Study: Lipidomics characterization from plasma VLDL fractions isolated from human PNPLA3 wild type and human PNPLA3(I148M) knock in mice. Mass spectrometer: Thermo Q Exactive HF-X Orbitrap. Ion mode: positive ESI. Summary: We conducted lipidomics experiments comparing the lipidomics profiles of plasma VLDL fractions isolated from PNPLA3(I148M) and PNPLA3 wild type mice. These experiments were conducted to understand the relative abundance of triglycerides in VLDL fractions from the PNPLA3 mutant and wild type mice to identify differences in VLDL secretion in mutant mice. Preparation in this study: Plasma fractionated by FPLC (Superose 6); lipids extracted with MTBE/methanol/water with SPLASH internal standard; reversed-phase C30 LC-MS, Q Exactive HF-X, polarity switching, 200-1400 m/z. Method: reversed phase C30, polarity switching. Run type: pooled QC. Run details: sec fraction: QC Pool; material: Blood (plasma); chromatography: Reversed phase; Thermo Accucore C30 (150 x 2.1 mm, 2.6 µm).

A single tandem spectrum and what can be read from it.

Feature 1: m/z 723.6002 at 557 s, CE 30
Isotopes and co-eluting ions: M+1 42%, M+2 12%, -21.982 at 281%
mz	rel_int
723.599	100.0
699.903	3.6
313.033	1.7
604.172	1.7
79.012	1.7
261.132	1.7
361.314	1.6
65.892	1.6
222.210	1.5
Ion formula probably C39H84N2O7P+. This ion alone may not settle the call.
